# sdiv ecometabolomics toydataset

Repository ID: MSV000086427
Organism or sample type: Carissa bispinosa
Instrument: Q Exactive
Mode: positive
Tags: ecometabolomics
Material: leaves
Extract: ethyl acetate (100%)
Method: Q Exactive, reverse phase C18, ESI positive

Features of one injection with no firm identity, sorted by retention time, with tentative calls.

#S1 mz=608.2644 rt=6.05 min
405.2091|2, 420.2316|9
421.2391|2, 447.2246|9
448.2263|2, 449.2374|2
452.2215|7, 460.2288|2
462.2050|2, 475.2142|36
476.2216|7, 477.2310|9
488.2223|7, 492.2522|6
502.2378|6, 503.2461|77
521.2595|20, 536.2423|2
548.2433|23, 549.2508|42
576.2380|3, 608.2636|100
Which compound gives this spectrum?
Mass differences fit C2H4O2 to 548.2433. Ranked ion formulas (unconfirmed): C37H38NO7+ (score 0.43, explains 93%).

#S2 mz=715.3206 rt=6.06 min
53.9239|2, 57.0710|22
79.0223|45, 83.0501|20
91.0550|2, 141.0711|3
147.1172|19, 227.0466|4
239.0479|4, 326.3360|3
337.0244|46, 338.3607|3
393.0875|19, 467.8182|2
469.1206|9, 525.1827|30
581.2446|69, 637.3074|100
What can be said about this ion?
Fragments with one fitting formula: 147.1172 C11H15+, 83.0501 C5H7O+.

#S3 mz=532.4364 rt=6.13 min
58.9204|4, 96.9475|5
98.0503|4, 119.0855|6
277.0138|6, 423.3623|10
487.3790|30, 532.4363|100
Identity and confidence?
Tentative composition C33H58NO4+. (p = 0.60).
Possible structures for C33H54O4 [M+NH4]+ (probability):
COC(C)(C)C(=O)CCC(C)C1CCC2(C)C3CCC4C(C)(C)C(OC(C)=O)CCC45CC35CCC12C: 11%
not listed: 89%
Peak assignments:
532.4363 = C33H58NO4+ precursor
487.3790 = C31H51O4+
423.3623 = C30H47O+
119.0855 = C9H11+

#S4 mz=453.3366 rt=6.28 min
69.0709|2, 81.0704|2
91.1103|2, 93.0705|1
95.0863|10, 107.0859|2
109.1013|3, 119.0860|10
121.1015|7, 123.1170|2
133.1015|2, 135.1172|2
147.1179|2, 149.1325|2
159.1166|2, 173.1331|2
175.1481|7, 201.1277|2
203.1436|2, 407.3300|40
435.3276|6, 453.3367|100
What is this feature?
Composition C30H45O3+; not identified further.

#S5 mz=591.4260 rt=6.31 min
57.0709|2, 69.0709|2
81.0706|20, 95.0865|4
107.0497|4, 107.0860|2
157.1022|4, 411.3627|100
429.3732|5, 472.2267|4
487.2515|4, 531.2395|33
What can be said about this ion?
Tentatively CCC(CCC(C)C1CCC2C3C(=O)C=C4CC(OC5OC(CO)C(O)C(O)C5O)CCC4(C)C3CCC12C)C(C)C or a related isomer (C35H58O7, [M+H]+). Likely class: Steroids and steroid derivatives. (p = 0.63).
Possible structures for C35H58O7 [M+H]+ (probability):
CCC(CCC(C)C1CCC2C3C(=O)C=C4CC(OC5OC(CO)C(O)C(O)C5O)CCC4(C)C3CCC12C)C(C)C: 63%
not listed: 37%
Peak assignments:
429.3732 = C29H49O2+
411.3627 = C29H47O+
107.0497 = C7H7O+
95.0865 = C7H11+
81.0706 = C6H9+

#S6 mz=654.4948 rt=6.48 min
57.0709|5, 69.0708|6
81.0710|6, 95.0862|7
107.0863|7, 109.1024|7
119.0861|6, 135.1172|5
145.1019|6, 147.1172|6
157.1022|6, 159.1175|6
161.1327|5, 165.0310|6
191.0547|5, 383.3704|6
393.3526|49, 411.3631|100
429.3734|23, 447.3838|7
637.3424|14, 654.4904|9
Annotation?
Tentative composition C37H68NO8+. Some main peaks are unassigned, so the spectrum may be mixed.

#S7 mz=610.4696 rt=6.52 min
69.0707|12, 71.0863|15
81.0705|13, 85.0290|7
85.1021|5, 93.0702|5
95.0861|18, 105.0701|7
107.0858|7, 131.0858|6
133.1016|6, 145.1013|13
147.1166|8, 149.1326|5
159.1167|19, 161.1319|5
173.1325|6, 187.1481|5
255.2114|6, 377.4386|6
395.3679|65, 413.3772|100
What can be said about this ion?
Likely formula C35H60O7 ([M+NH4]+, ion C35H64NO7+).

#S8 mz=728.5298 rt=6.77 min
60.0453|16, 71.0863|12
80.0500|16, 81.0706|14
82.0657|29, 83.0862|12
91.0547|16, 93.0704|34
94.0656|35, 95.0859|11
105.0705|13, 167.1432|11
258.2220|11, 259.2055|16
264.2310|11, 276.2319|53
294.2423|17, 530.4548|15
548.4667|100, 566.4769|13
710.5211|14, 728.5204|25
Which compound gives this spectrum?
A weak lead: HexCer 34:3;O4, C40H73NO10, [M+H]+. (p = 0.83).
Peak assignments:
710.5211 = C40H72NO9+
259.2055 = C18H27O+
258.2220 = C18H28N+
167.1432 = C11H19O+
105.0705 = C8H9+
95.0859 = C7H11+
94.0656 = C6H8N+
93.0704 = C7H9+
91.0547 = C7H7+
83.0862 = C6H11+
82.0657 = C5H8N+
81.0706 = C6H9+
80.0500 = C5H6N+
71.0863 = C5H11+
60.0453 = C2H6NO+

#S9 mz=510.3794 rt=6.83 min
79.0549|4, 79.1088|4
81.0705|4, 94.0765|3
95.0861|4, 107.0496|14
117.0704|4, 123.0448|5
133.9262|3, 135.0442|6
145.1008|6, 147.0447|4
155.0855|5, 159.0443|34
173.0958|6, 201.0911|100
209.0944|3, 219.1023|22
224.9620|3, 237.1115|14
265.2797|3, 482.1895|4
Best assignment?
Tentative composition C29H52NO6+. (p = 0.55).
Peak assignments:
219.1023 = C13H15O3+
201.0911 = C13H13O2+
173.0958 = C12H13O+
159.0443 = C10H7O2+
155.0855 = C12H11+
147.0447 = C9H7O2+
145.1008 = C11H13+
135.0442 = C8H7O2+
123.0448 = C7H7O2+
117.0704 = C9H9+
107.0496 = C7H7O+
81.0705 = C6H9+
79.0549 = C6H7+

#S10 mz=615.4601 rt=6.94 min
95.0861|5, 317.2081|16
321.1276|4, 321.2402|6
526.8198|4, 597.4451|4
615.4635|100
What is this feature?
Tentative composition C36H64NaO6+.

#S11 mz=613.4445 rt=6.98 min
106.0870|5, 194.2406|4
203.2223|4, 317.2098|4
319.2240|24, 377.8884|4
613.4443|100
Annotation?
Tentative composition C36H62NaO6+. This scan alone may not settle the call.

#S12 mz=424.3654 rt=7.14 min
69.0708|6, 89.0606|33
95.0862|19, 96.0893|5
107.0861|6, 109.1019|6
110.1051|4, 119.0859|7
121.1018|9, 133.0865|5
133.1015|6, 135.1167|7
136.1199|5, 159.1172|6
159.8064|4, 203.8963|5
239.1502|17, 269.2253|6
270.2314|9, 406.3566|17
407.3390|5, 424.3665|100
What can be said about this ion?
Tentatively Laureth-5, CCCCCCCCCCCCOCCOCCOCCOCCOCCO or a related isomer (C22H46O6, [M+NH4]+). Likely class: Organooxygen compounds. This scan alone may not settle the call. (p = 0.65).
Possible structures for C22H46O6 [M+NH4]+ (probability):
Laureth-5, CCCCCCCCCCCCOCCOCCOCCOCCOCCO: 40%
CCCCCCCCCCC(C)OCCOCCOCCOCCOCCO: 13%
CCCCCCCCCC(CC)OCCOCCOCCOCCOCCO: 7%
CCCCCCCC(CCCC)OCCOCCOCCOCCOCCO: 3%
not listed: 37%
Peak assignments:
424.3665 = C22H50NO6+ precursor
407.3390 = C22H47O6+
239.1502 = C10H23O6+
159.1172 = C12H15+
135.1167 = C10H15+
133.1015 = C10H13+
121.1018 = C9H13+
119.0859 = C9H11+
109.1019 = C8H13+
107.0861 = C8H11+
95.0862 = C7H11+
69.0708 = C5H9+

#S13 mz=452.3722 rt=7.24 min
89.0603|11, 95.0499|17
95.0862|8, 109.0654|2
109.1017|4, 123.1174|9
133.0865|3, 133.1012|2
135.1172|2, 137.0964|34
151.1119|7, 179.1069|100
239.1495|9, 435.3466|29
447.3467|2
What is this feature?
Tentative composition C27H50NO4+. (p = 0.68).
Possible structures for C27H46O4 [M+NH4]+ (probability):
3-O-palmitoylloliolide, CCCCCCCCCCCCCCCC(=O)OC1CC(C)(C)C2=CC(=O)OC2(C)C1: 13%
not listed: 87%
Peak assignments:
435.3466 = C27H47O4+
179.1069 = C11H15O2+
151.1119 = C10H15O+
137.0964 = C9H13O+
123.1174 = C9H15+
109.1017 = C8H13+
95.0862 = C7H11+
95.0499 = C6H7O+

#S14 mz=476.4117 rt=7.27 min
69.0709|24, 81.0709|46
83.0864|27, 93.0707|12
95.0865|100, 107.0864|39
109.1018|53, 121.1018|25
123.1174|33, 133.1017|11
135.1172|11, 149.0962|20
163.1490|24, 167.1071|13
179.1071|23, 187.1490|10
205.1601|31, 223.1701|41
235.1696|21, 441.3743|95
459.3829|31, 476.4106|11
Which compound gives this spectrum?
Tentative composition C30H54NO3+. This scan alone may not settle the call. (p = 0.70).
Peak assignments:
476.4106 = C30H54NO3+ precursor
459.3829 = C30H51O3+
441.3743 = C30H49O2+
235.1696 = C15H23O2+
223.1701 = C14H23O2+
205.1601 = C14H21O+
187.1490 = C14H19+
179.1071 = C11H15O2+
167.1071 = C10H15O2+
163.1490 = C12H19+
149.0962 = C10H13O+
135.1172 = C10H15+
133.1017 = C10H13+
123.1174 = C9H15+
121.1018 = C9H13+
109.1018 = C8H13+
107.0864 = C8H11+
95.0865 = C7H11+
93.0707 = C7H9+
83.0864 = C6H11+
81.0709 = C6H9+
69.0709 = C5H9+

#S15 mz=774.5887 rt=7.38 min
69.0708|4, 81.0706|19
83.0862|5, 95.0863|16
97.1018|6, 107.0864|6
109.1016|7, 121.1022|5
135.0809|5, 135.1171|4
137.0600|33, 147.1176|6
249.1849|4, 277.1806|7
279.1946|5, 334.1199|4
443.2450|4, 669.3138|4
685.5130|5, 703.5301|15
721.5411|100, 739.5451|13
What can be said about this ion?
Fragments with one fitting formula: 147.1176 C11H15+, 135.0809 C9H11O+, 121.1022 C9H13+, 109.1016 C8H13+, 107.0864 C8H11+, 97.1018 C7H13+, 95.0863 C7H11+, 81.0706 C6H9+.
